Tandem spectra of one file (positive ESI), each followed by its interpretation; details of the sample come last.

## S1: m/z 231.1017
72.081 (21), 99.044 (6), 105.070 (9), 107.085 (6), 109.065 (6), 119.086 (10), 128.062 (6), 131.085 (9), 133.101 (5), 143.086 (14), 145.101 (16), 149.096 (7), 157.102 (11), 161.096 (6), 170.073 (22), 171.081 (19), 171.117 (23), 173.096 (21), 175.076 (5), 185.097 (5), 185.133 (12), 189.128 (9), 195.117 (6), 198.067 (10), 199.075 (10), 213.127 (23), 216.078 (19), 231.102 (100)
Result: Losses from the precursor: CH4O to 199.075, C2H4O2 to 171.081, C2H2O3 to 157.102, C3H2O3 to 145.101. Low-mass fragments fit 171.117 C13H15+, 157.102 C12H13+, 149.096 C10H13O+, 145.101 C11H13+, 143.086 C11H11+, 133.101 C10H13+, 131.085 C10H11+, 119.086 C9H11+, 109.065 C7H9O+, 107.085 C8H11+, 105.070 C8H9+, 99.044 C5H7O2+, 72.081 C4H10N+. RT 2.6 min.

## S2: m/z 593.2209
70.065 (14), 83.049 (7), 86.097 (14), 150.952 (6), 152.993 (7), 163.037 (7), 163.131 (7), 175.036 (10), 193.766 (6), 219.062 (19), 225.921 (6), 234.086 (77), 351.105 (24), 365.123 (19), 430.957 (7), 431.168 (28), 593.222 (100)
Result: Losses from the precursor: C6H10O5 to 431.168. Low-mass fragments fit 86.097 C5H12N+, 83.049 C5H7O+, 70.065 C4H8N+. Often a marker: 86.097 (leucine or isoleucine immonium), 70.065 (proline immonium); isomers are possible. RT 2.6 min.

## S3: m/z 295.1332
69.034 (14, C4H5O+), 71.049 (15, C4H7O+), 81.034 (8, C5H5O+), 95.086 (14, C7H11+), 97.065 (12, C6H9O+), 121.101 (12, C9H13+), 125.060 (37, C7H9O2+), 127.112 (28), 151.039 (25, C8H7O3+), 155.107 (11), 163.112 (17, C11H15O+), 181.122 (10), 191.107 (19, C12H15O2+), 199.075 (23, C13H11O2+), 209.117 (100), 211.076 (86, C14H11O2+), 219.081 (10, C16H11O+), 225.091 (12, C15H13O2+), 235.075 (37, C16H11O2+), 237.091 (77, C16H13O2+), 237.111 (11), 249.092 (20, C17H13O2+), 249.128 (9, C18H17O+), 251.107 (9, C17H15O2+), 253.086 (62, C16H13O3+), 259.112 (24, C19H15O+), 277.122 (84, C19H17O2+), 277.177 (11)
Result: The ion is C19H19O3+. Estimated probability 1.00. RT 2.6 min.

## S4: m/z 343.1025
69.034 (4, C4H5O+), 70.066 (2), 71.049 (1), 81.034 (11, C5H5O+), 85.029 (5, C4H5O2+), 86.097 (2), 95.049 (2), 97.029 (2), 99.044 (2), 109.029 (6, C6H5O2+), 123.044 (2), 127.039 (2), 137.060 (1), 140.047 (7), 153.055 (1), 155.070 (6, C8H11O3+), 163.076 (1), 171.066 (2), 181.050 (100, C9H9O4+), 199.060 (3), 325.092 (11, C15H17O8+)
Result: Tentatively COc1cc(C(=O)OCC2OC(O)C(O)C(O)C2O)cc(OC)c1O or a related isomer (C15H20O10, [M+H-H2O]+). Likely class: Tannins. Estimated probability 0.59. RT 2.6 min.
Chance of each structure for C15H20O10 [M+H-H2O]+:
COc1cc(C(=O)OCC2OC(O)C(O)C(O)C2O)cc(OC)c1O: 0.59
Benzoic acid + 1O, 2MeO, O-Hex, COc1cc(C(=O)OC2OC(CO)C(O)C(O)C2O)cc(OC)c1O: 0.05
something else: 0.36

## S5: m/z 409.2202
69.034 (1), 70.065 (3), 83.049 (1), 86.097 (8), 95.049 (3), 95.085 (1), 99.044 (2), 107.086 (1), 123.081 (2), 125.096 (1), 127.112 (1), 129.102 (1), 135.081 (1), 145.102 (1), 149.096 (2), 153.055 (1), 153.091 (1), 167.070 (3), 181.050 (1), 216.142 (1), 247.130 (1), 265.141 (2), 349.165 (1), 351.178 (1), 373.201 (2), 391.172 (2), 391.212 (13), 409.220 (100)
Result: Low-mass fragments fit 153.091 C9H13O2+, 153.055 C8H9O3+, 149.096 C10H13O+, 135.081 C9H11O+, 129.102 C6H13N2O+, 127.112 C8H15O+, 125.096 C8H13O+, 123.081 C8H11O+, 107.086 C8H11+, 99.044 C5H7O2+, 95.085 C7H11+, 95.049 C6H7O+, 86.097 C5H12N+, 83.049 C5H7O+, 70.065 C4H8N+, 69.034 C4H5O+. Often a marker: 86.097 (leucine or isoleucine immonium), 70.065 (proline immonium); isomers are possible. RT 2.7 min.

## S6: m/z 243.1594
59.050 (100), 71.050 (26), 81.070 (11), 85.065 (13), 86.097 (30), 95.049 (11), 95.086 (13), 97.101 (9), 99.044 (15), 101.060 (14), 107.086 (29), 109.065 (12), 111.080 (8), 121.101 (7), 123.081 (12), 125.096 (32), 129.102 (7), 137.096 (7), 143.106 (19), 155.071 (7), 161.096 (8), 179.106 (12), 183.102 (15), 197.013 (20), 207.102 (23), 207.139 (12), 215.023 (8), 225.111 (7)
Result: Losses from the precursor: 2 H2O to 207.139. Low-mass fragments fit 155.071 C8H11O3+, 143.106 C8H15O2+, 137.096 C9H13O+, 125.096 C8H13O+, 123.081 C8H11O+, 121.101 C9H13+, 111.080 C7H11O+, 109.065 C7H9O+, 107.086 C8H11+, 101.060 C5H9O2+, 99.044 C5H7O2+, 97.101 C7H13+, 95.086 C7H11+, 95.049 C6H7O+, 86.097 C5H12N+, 85.065 C5H9O+, 81.070 C6H9+, 71.050 C4H7O+, 59.050 C3H7O+. Often a marker: 86.097 (leucine or isoleucine immonium); isomers are possible. RT 2.7 min.

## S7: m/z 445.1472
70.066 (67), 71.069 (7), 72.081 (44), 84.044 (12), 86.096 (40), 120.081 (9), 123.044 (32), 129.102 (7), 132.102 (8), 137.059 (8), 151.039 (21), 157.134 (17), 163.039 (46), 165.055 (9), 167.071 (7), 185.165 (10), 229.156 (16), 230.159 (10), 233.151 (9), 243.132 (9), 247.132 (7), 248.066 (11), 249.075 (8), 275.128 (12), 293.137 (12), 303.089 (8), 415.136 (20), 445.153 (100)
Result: Low-mass fragments fit 167.071 C9H11O3+, 157.134 C8H17N2O+, 132.102 C6H14NO2+, 129.102 C6H13N2O+, 123.044 C7H7O2+, 120.081 C8H10N+, 86.096 C5H12N+, 84.044 C4H6NO+, 72.081 C4H10N+, 70.066 C4H8N+. Often a marker: 86.096 (leucine or isoleucine immonium), 84.044 (glutamate or glutamine fragment), 70.066 (proline immonium); isomers are possible. Ranked ion formulas (unconfirmed): C19H21N6O7+ (96% of fragment height). RT 2.7 min.

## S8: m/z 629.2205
70.065 (9), 72.081 (7), 81.033 (4), 81.070 (4, C6H9+), 86.097 (8), 97.038 (3), 205.047 (100, C9H10NaO4+), 219.064 (9, C10H12NaO4+), 341.100 (10, C17H18NaO6+), 450.920 (4), 605.930 (4), 611.326 (13), 629.220 (26, precursor)
Result: C30H38NaO13+; most likely C30H38O13 as [M+Na]+. No structure assigned. Estimated probability 0.73. RT 2.7 min.

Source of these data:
Species: Homo sapiens
MS platform: Q Exactive
Study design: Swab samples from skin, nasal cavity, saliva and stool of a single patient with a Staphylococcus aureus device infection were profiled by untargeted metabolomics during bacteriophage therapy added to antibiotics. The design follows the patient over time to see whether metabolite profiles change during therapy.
Clinical group: Staphylococcus aureus device infection
Treatment: bacteriophage therapy with antibiotics
Material: saliva swab
Extract: methanol-water (4:1)
Method: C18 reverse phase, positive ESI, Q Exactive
Time: day 32
Project: Bacteriophage
MassIVE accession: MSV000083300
